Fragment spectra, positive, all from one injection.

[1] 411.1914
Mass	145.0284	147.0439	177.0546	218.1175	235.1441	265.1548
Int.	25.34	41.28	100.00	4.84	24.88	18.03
assignment	C9H5O2+	C9H7O2+ coumaroyl acylium	C10H9O3+ feruloyl acylium	C13H16NO2+ (piece *CCCCNC(=O)C=Cc1ccc(O)cc1)	C13H19N2O2+ (piece *NCCCCNC(=O)C=Cc1ccc(O)cc1)	C14H21N2O3+
Annotation: Likely COc1cc(C=CC(=O)NCCCCNC(=O)C=Cc2ccc(O)cc2)ccc1O (C23H26N2O5, [M+H]+). Likely class: Cinnamic acids and derivatives. It comes off at 4.0 min.
Structure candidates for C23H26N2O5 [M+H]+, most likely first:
- COc1cc(C=CC(=O)NCCCCNC(=O)C=Cc2ccc(O)cc2)ccc1O, p=73%
- Coumaroyl feruloylputrescine, COc1cc(C=CC(=O)N(CCCCN)C(=O)C=Cc2ccc(O)cc2)ccc1O, p=4%
- not listed, p=23%

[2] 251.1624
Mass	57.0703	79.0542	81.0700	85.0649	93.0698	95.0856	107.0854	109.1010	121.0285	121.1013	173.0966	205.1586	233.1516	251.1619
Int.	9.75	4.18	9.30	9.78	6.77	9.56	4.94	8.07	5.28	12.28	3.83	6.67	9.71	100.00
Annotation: Mass differences fit H2O to 233.1516. Small ions: 109.1010 C8H13+, 107.0854 C8H11+, 95.0856 C7H11+, 93.0698 C7H9+, 85.0649 C5H9O+, 81.0700 C6H9+, 79.0542 C6H7+, 57.0703 C4H9+. It comes off at 4.1 min.

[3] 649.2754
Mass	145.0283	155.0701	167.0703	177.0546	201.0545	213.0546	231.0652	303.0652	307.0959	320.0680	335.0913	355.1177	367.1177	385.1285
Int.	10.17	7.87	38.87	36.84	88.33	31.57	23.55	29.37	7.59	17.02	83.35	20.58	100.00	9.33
assignment	C9H5O2+	C8H11O3+	C9H11O3+	C10H9O3+	C12H9O3+	C13H9O3+	C13H11O4+	C19H11O4+	C19H15O4+	C19H12O5+•	C20H15O5+	C20H19O6+	C21H19O6+	C21H21O7+
Annotation: Likely formula C35H40N2O10 ([M+H]+, ion C35H41N2O10+). It comes off at 4.1 min.
Structure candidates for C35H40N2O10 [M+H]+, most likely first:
- COc1cc(C=CC(=O)NCCCCNC(=O)C=Cc2cc(OC)c3c(c2)C(CO)C(c2cc(OC)c(O)c(OC)c2)O3)ccc1O (in silico), p=10%
- not listed, p=90%

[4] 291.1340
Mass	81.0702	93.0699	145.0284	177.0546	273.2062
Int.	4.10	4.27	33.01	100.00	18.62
assignment	C6H9+	C7H9+	C9H5O2+	C10H9O3+	-
Annotation: Likely formula C15H18N2O4 ([M+H]+, ion C15H19N2O4+). It comes off at 4.2 min.

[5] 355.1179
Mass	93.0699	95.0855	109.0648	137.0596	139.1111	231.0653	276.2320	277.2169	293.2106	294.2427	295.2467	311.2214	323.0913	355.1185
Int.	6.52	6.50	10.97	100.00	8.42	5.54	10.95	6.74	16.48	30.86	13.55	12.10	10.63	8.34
assignment	C7H9+	C7H11+	C7H9O+	C8H9O2+	-	C13H11O4+	-	-	-	-	-	-	C19H15O5+ (CH4O lost)	C20H19O6+ (precursor)
Annotation: Tentative composition C20H19O6+. It comes off at 4.2 min.

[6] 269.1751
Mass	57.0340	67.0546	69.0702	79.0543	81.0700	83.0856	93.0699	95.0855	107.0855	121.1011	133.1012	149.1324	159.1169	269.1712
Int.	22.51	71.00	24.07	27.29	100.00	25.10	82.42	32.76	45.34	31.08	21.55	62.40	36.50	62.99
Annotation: Ranked ion formulas (unconfirmed): C15H25O4+ 0.74. If right, neutral C15H24O4, [M+H]+. Under C15H25O4+: fragment formulas: 159.1169 C12H15+, 149.1324 C11H17+, 133.1012 C10H13+, 107.0855 C8H11+, 95.0855 C7H11+, 93.0699 C7H9+, 83.0856 C6H11+, 81.0700 C6H9+, 79.0543 C6H7+, 69.0702 C5H9+, 67.0546 C5H7+, 57.0340 C3H5O+. It comes off at 4.2 min.

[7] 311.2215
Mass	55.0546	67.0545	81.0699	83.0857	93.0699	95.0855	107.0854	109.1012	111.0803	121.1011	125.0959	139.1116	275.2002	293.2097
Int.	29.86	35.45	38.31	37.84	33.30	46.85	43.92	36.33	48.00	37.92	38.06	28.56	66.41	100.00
assignment	C4H7+	C5H7+	C6H9+	C6H11+	C7H9+	C7H11+	C8H11+	C8H13+	C7H11O+	-	C8H13O+	C9H15O+	C18H27O2+ (2 H2O lost)	-
Annotation: The ion is C18H31O4+. It comes off at 4.2 min.

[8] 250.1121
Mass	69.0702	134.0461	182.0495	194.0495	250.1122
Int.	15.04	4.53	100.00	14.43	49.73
assignment	C5H9+	C5H4N5+	C6H8N5S+ (C5H8 lost)	C7H8N5S+ (C4H8 lost)	C11H16N5S+ (precursor)
Annotation: Tentatively N-(3-methylbut-2-enyl)-2-methylsulfanyl-7H-purin-6-amine, CSc1nc(NCC=C(C)C)c2[nH]cnc2n1 (C11H15N5S, [M+H]+). It comes off at 4.2 min.
Structure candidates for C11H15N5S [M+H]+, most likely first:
- N-(3-methylbut-2-enyl)-2-methylsulfanyl-7H-purin-6-amine, CSc1nc(NCC=C(C)C)c2[nH]cnc2n1, p=62%
- not listed, p=38%

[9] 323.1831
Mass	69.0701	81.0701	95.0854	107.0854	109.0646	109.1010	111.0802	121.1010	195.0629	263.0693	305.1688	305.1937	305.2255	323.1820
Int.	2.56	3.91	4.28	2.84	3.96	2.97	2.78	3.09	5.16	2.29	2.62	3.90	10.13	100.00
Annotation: Small ions: 111.0802 C7H11O+, 109.1010 C8H13+, 109.0646 C7H9O+, 107.0854 C8H11+, 95.0854 C7H11+, 81.0701 C6H9+, 69.0701 C5H9+. It comes off at 4.3 min.

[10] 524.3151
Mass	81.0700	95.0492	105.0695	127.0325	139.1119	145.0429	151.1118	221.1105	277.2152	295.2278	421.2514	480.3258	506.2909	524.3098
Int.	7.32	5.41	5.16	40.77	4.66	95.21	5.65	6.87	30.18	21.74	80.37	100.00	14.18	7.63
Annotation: Mass differences fit CO2 to 480.3258. Small ions: 151.1118 C10H15O+, 105.0695 C8H9+, 95.0492 C6H7O+, 81.0700 C6H9+. Ranked ion formulas (unconfirmed): C27H46N3O5S+ 0.47. It comes off at 4.4 min.

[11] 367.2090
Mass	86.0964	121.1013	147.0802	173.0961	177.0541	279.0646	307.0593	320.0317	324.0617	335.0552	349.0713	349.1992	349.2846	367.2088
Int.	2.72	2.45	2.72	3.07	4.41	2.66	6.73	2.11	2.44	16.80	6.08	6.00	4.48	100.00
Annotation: Mass differences fit H2O to 349.1992. Small ions: 86.0964 C5H12N+. It comes off at 4.4 min.

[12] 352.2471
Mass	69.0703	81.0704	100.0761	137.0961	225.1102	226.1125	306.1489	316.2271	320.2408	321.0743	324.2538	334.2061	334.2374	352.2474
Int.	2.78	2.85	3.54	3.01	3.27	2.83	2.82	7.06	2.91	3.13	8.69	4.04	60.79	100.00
assignment	C5H9+	C6H9+	C5H10NO+	C9H13O+	-	-	-	C20H30NO2+ (2 H2O lost)	-	-	C19H34NO3+ (CO lost)	-	C20H32NO3+ (H2O lost)	C20H34NO4+ (precursor)
Annotation: Tentative composition C20H34NO4+. It comes off at 4.4 min.

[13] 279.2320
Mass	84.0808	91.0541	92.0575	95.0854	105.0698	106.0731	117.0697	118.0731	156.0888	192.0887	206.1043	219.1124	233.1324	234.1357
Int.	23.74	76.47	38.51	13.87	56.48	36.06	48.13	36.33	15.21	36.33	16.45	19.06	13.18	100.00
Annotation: Small ions: 105.0698 C8H9+, 95.0854 C7H11+, 91.0541 C7H7+. It comes off at 4.4 min.

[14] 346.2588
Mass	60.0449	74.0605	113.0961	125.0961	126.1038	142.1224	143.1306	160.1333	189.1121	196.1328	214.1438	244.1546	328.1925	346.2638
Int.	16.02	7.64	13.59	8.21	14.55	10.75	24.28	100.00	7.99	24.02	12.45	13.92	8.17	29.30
assignment	C2H6NO+	C3H8NO+	C7H13O+	C8H13O+	-	C8H16NO+	-	C8H18NO2+	C9H17O4+	-	C11H20NO3+	C12H22NO4+	-	-
Annotation: Tentative composition C18H36NO5+. It comes off at 4.4 min.
Structure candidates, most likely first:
- CCCCCC1CCCCCC(O)CC(O)C(O)C=CC(=O)O1 as [M+NH4]+, p=21%
- CC1(CO)CN(C(O)CCCCCCCCC(=O)O)CC1(C)CO as [M+H]+, p=4%
- not listed, p=75%

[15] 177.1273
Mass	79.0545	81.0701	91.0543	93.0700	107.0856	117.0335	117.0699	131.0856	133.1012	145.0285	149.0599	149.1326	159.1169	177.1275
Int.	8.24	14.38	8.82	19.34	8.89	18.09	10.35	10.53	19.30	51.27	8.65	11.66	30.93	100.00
assignment	C6H7+ (C6H10O lost)	C6H9+ (C6H8O lost)	C7H7+ (C5H10O lost)	C7H9+ (C5H8O lost)	C8H11+ (C4H6O lost)	-	C9H9+ (C3H8O lost)	C10H11+ (C2H6O lost)	C10H13+ (C2H4O lost)	-	-	C11H17+ (CO lost)	C12H15+ (H2O lost)	C12H17O+ (precursor)
Annotation: The ion is C12H17O+. It comes off at 4.4 min.

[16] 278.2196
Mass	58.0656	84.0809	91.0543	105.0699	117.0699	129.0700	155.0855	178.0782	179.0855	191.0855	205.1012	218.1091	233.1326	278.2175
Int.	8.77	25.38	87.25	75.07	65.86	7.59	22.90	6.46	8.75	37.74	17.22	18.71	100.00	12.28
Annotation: Small ions: 84.0809 C5H10N+, 58.0656 C3H8N+. It comes off at 4.4 min.

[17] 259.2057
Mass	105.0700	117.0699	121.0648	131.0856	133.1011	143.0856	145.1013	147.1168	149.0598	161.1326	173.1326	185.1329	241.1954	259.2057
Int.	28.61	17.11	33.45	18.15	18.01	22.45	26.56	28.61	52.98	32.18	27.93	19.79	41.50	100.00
assignment	C8H9+	C9H9+	C8H9O+	C10H11+	C10H13+	C11H11+	C11H13+	C11H15+	-	C12H17+ (C6H10O lost)	C13H17+ (C5H10O lost)	C14H17+ (C4H10O lost)	C18H25+ (H2O lost)	C18H27O+ (precursor)
Annotation: The ion is C18H27O+. It comes off at 4.4 min.

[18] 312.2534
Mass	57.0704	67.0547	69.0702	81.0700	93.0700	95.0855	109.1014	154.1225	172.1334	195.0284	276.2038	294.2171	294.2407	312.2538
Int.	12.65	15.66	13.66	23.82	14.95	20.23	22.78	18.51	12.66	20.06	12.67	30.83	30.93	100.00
assignment	C4H9+	C5H7+	C5H9+	C6H9+	C7H9+	C7H11+	C8H13+	C9H16NO+	C9H18NO2+	-	-	-	-	C18H34NO3+ (precursor)
Annotation: Tentative composition C18H34NO3+. It comes off at 4.5 min.

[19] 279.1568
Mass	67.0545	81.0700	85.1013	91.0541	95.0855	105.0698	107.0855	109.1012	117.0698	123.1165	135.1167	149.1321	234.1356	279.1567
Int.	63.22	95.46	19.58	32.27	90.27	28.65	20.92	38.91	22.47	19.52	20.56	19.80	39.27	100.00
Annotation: Mass differences fit CH3NO to 234.1356. Small ions: 149.1321 C11H17+, 135.1167 C10H15+, 123.1165 C9H15+, 109.1012 C8H13+, 107.0855 C8H11+, 95.0855 C7H11+, 85.1013 C6H13+, 81.0700 C6H9+, 67.0545 C5H7+. It comes off at 4.5 min.

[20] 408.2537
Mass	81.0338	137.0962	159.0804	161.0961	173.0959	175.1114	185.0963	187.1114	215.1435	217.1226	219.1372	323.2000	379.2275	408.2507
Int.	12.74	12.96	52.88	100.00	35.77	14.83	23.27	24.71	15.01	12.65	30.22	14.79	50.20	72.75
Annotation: Ranked ion formulas (unconfirmed): C26H34NO3+ 0.83. Under C26H34NO3+: assigned ions: 379.2275 C25H31O3+, 323.2000 C22H27O2+, 219.1372 C14H19O2+, 217.1226 C14H17O2+, 215.1435 C15H19O+, 187.1114 C13H15O+, 185.0963 C13H13O+, 175.1114 C12H15O+, 173.0959 C12H13O+, 161.0961 C11H13O+, 159.0804 C11H11O+, 137.0962 C9H13O+, 81.0338 C5H5O+. It comes off at 4.5 min.

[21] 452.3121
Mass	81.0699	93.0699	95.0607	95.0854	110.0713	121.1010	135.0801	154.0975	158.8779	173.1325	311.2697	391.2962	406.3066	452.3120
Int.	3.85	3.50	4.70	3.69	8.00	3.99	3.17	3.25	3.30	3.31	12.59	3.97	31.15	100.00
assignment	C6H9+	C7H9+	C5H7N2+	C7H11+	C5H8N3+	-	C9H11O+	C7H12N3O+	-	C13H17+	C18H35N2O2+	C23H39N2O3+ (CH3NO2 lost)	C23H40N3O3+ (CH2O2 lost)	C24H42N3O5+ (precursor)
Annotation: Tentative composition C24H42N3O5+. It comes off at 4.5 min.

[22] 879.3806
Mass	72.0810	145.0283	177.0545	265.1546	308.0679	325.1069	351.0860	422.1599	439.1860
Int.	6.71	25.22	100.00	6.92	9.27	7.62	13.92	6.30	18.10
assignment	C4H10N+	C9H5O2+	C10H9O3+	C14H21N2O3+	-	C19H17O5+	C20H15O6+	C24H24NO6+	C24H27N2O6+
Annotation: Tentative composition C48H55N4O12+. It comes off at 4.5 min.

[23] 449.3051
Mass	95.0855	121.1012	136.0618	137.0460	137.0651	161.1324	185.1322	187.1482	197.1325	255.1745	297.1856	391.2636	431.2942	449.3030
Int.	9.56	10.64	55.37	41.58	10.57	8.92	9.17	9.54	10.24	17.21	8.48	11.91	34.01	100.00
assignment	C7H11+	-	-	-	-	C12H17+	C14H17+	C14H19+	C15H17+	C18H23O+	C20H25O2+	C27H35O2+ (C3H6O lost)	C30H39O2+ (H2O lost)	C30H41O3+ (precursor)
Annotation: The ion is C30H41O3+. A better scan would help confirm this. It comes off at 4.6 min.

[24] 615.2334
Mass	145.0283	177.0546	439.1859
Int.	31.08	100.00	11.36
assignment	C9H5O2+	C10H9O3+	C24H27N2O6+
Annotation: Tentative composition C34H35N2O9+. It comes off at 4.6 min.

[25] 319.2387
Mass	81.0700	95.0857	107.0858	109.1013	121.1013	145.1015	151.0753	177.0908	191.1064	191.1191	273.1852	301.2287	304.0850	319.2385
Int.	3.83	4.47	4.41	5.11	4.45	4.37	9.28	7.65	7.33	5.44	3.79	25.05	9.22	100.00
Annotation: Mass differences fit H2O to 301.2287. Small ions: 151.0753 C9H11O2+, 145.1015 C11H13+, 109.1013 C8H13+, 107.0858 C8H11+, 95.0857 C7H11+, 81.0700 C6H9+. It comes off at 4.7 min.

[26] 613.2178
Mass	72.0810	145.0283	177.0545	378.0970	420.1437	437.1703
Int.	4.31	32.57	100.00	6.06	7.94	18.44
assignment	C4H10N+	C9H5O2+	C10H9O3+	C21H16NO6+	C24H22NO6+	C24H25N2O6+
Annotation: Tentative composition C34H33N2O9+. It comes off at 4.7 min.

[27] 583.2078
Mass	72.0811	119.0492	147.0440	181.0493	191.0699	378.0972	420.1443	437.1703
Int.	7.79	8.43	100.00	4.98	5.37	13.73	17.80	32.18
assignment	C4H10N+	C8H7O+	C9H7O2+	C9H9O4+	C11H11O3+	C21H16NO6+	C24H22NO6+	C24H25N2O6+
Annotation: Tentative composition C33H31N2O8+. It comes off at 4.7 min.

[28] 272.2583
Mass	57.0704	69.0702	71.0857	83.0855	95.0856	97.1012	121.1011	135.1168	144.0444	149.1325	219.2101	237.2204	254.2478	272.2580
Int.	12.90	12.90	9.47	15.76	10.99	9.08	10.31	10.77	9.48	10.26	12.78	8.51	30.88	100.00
assignment	C4H9+	C5H9+	C5H11+	C6H11+	C7H11+	C7H13+	-	C10H15+	-	C11H17+	C16H27+ (2 H2O + NH3 lost)	C16H29O+ (H2O + NH3 lost)	C16H32NO+ (H2O lost)	C16H34NO2+ (precursor)
Annotation: Likely formula C16H33NO2 ([M+H]+, ion C16H34NO2+). Likely class: Fatty Acyls. It comes off at 4.7 min.
Structure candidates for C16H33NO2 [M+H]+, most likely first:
- 16-aminohexadecanoic acid, NCCCCCCCCCCCCCCCC(=O)O, p=7%
- 9-aminohexadecanoic acid, CCCCCCCC(N)CCCCCCCC(=O)O, p=4%
- not listed, p=89%

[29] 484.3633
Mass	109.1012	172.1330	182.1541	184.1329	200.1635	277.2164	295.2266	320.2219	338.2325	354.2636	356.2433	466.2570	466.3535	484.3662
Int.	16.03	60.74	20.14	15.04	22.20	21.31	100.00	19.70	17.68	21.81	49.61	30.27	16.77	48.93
assignment	C8H13+	C9H18NO2+	C11H20NO+	C10H18NO2+	C11H22NO2+	C18H29O2+	C18H31O3+	-	C19H32NO4+	C20H36NO4+	C19H34NO5+	-	C27H48NO5+ (H2O lost)	C27H50NO6+ (precursor)
Annotation: Tentative composition C27H50NO6+. Likely class: Steroids and steroid derivatives. A better scan would help confirm this. It comes off at 4.8 min.

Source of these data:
Source given for the study: environmental samples
Acquired on: Q Exactive
Run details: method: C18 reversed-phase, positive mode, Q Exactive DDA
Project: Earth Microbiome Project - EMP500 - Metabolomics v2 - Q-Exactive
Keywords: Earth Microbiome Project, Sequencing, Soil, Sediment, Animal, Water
